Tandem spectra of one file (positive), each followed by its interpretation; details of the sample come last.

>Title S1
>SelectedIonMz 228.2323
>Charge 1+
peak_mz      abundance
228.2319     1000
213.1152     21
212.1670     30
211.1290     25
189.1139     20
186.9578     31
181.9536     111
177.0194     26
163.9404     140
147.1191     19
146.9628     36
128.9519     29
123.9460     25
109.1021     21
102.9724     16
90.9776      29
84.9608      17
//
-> Reads as inorganic or metal-containing ion. This scan alone may not settle the call. (p = 0.78). tR 195 s.

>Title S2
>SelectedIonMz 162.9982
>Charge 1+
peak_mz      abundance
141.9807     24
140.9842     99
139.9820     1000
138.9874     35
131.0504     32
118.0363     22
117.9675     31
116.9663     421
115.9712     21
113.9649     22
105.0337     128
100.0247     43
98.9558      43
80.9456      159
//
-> Reads as inorganic or metal-containing ion. (p = 0.80). tR 190 s.

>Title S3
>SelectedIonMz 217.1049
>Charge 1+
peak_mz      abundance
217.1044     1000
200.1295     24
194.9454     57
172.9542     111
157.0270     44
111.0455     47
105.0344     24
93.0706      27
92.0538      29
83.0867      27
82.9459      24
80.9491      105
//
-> Reads as inorganic or metal-containing ion. (p = 0.80). tR 231 s.

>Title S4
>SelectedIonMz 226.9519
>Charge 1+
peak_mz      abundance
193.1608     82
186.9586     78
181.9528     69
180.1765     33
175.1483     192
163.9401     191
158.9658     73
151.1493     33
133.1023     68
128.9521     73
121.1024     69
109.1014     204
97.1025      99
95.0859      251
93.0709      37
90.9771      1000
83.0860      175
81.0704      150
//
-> Probably not a sample metabolite as such: salt cluster ion, C3HO4F3Na3+. (p = 0.95). tR 231 s.

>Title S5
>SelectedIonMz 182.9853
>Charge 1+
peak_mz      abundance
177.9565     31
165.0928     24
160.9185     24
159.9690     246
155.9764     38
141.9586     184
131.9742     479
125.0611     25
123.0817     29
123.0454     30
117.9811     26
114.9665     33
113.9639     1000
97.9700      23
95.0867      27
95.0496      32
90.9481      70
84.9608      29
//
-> Reads as inorganic or metal-containing ion. (p = 0.80). tR 184 s.

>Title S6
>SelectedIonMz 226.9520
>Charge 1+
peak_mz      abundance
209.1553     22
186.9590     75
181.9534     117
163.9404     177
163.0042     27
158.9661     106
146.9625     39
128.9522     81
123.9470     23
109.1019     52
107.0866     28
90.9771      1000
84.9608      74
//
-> Reads as inorganic or metal-containing ion. (p = 0.80). tR 202 s.

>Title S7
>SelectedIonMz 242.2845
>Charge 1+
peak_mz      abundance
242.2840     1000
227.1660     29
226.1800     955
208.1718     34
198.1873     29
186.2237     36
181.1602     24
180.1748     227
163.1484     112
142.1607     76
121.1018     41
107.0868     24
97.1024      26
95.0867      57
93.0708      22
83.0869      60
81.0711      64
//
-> The ion is C16H36N+. This scan alone may not settle the call. Some main peaks are unassigned, so the spectrum may be mixed. tR 220 s.

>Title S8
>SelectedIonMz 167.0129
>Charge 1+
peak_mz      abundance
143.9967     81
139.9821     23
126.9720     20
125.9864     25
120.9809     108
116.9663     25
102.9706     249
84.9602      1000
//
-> Reads as inorganic or metal-containing ion. (p = 0.80). tR 188 s.

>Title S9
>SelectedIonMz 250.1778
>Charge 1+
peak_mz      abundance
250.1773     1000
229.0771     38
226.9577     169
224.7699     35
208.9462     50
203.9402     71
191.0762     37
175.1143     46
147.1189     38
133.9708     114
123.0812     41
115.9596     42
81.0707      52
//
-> Reads as inorganic or metal-containing ion. (p = 0.80). tR 235 s.

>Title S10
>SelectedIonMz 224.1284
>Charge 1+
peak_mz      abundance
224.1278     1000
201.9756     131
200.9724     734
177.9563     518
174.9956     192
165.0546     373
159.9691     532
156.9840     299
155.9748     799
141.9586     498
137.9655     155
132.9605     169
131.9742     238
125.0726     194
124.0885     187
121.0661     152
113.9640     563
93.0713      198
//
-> Precursor loses C3H9N to 165.0546. Best ion formula, uncertain: C12H18NO3+. This spectrum alone may not be enough to confirm it. Some main peaks are unassigned, so the spectrum may be mixed. tR 195 s.

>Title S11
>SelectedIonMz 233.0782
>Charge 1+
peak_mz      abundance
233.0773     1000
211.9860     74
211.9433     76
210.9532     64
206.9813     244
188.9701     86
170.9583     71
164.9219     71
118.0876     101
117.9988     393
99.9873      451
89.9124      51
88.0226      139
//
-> Reads as inorganic or metal-containing ion. This scan alone may not settle the call. (p = 0.78). tR 178 s.

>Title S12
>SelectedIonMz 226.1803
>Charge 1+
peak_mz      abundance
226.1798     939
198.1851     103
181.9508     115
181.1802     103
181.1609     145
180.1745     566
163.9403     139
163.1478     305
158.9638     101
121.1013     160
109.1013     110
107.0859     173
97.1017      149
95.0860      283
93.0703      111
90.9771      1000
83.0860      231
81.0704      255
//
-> Precursor loses CO to 198.1851, CH2O2 to 180.1745. Main product ions: 180.1745 C12H22N+, 163.1478 C12H19+, 107.0859 C8H11+, 95.0860 C7H11+, 83.0860 C6H11+, 81.0704 C6H9+. Best ion formula, uncertain: C13H24NO2+. (p = 0.88). tR 224 s.

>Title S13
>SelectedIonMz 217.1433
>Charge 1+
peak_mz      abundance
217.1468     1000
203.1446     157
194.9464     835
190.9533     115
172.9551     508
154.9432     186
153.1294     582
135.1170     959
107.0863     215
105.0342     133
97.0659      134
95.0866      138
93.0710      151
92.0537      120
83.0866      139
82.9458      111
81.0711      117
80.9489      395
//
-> Likely Undecanedioic acid, O=C(O)CCCCCCCCCC(=O)O (C11H20O4, [M+H]+). tR 218 s.

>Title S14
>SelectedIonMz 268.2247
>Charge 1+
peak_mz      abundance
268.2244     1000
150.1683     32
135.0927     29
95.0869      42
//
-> The ion is C14H31NNaO2+. This ion alone may not settle the call. tR 223 s.

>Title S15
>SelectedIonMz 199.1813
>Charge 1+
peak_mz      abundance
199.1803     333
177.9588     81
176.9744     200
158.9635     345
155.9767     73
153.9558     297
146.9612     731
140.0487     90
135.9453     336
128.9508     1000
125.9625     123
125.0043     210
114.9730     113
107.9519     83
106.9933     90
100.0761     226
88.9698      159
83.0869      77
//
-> Best ion formula, uncertain: C11H23N2O+. This spectrum alone may not be enough to confirm it. Some main peaks are unassigned, so the spectrum may be mixed. tR 198 s.

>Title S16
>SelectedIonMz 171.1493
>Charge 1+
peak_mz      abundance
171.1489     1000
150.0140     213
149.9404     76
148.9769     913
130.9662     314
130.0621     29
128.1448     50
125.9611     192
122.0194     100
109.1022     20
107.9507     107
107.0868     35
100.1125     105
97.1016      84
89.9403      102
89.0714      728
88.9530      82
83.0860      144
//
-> Peaks explained: 100.1125 C6H14N+, 97.1016 C7H13+, 89.0714 C3H9N2O+, 83.0860 C6H11+. Best ion formula, uncertain: C9H19N2O+. tR 191 s.

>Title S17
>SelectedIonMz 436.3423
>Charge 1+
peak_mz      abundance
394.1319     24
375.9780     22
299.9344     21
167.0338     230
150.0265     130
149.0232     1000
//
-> Main product ions: 167.0338 C8H7O4+, 149.0232 C8H5O3+. Ion C26H46NO4+, likely [M+NH4]+ of C26H42O4; structure open. Likely class: Benzene and substituted derivatives. (p = 0.84). tR 187 s.
Structure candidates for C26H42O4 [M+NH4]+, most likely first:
  Dinonyl phthalate, CCCCCCCCCOC(=O)c1ccccc1C(=O)OCCCCCCCCC, p=10%
  dinonan-2-yl benzene-1,3-dicarboxylate, CCCCCCCC(C)OC(=O)c1cccc(C(=O)OC(C)CCCCCCC)c1, p=3%
  Di(2,6-dimethyl-4-heptyl) phthalate, CC(C)CC(CC(C)C)OC(=O)c1ccccc1C(=O)OC(CC(C)C)CC(C)C, p=3%
  not listed, p=84%

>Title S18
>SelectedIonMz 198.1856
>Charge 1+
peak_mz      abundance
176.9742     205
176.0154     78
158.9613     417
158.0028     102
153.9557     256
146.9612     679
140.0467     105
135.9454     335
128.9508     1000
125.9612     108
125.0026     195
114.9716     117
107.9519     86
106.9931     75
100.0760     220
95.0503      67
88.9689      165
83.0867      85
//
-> Best ion formula, uncertain: C12H24NO+. This scan alone may not settle the call. Some main peaks are unassigned, so the spectrum may be mixed. tR 225 s.

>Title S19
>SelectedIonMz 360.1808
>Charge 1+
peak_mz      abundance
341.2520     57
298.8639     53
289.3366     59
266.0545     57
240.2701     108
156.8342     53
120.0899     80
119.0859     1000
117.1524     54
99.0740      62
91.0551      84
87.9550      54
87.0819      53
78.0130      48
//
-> By mass alone: 119.0859 C9H11+, 91.0551 C7H7+. Formula candidates: C20H26NO5+ 0.13. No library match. tR 206 s.

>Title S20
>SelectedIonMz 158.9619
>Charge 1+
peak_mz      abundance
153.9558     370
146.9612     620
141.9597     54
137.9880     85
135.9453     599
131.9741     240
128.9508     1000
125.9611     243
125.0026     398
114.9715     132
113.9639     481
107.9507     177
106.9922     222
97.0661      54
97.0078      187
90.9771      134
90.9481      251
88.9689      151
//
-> Reads as inorganic or metal-containing ion. (p = 0.80). tR 205 s.

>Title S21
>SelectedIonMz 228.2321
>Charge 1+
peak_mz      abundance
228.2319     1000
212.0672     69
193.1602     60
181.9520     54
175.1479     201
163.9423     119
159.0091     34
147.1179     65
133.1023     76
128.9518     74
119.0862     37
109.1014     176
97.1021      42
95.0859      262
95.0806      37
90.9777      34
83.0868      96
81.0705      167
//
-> Peaks explained: 109.1014 C8H13+, 97.1021 C7H13+, 95.0859 C7H11+, 81.0705 C6H9+. Best ion formula, uncertain: C14H30NO+. tR 230 s.

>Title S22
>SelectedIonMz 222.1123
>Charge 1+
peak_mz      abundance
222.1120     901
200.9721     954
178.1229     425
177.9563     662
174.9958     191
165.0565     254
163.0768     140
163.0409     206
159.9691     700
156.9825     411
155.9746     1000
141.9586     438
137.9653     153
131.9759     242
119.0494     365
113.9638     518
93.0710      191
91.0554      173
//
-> Precursor loses CO2 to 178.1229, C5H7NO3 to 93.0710. The ion is C12H16NO3+. This scan alone may not settle the call. Some main peaks are unassigned, so the spectrum may be mixed. tR 184 s.

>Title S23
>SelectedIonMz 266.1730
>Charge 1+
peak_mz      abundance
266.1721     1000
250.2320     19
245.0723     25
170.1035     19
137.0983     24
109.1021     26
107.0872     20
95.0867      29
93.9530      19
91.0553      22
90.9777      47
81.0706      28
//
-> The ion is C13H25NNaO3+. This ion alone may not settle the call. tR 225 s.

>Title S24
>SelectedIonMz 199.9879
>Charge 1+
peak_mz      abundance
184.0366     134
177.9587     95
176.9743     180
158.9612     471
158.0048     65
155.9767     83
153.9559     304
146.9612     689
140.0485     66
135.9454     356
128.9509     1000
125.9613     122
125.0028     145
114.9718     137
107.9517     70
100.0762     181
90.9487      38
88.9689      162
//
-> Reads as inorganic or metal-containing ion. (p = 0.80). tR 194 s.

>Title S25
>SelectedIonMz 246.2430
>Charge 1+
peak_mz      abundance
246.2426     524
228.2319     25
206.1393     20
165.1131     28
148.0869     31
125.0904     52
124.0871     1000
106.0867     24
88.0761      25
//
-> Best ion formula, uncertain: C14H32NO2+. tR 217 s.

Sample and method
MS platform: Q Exactive
Sample: run type: blank
Title: MS Group 4 Person 4.1 through 4.4
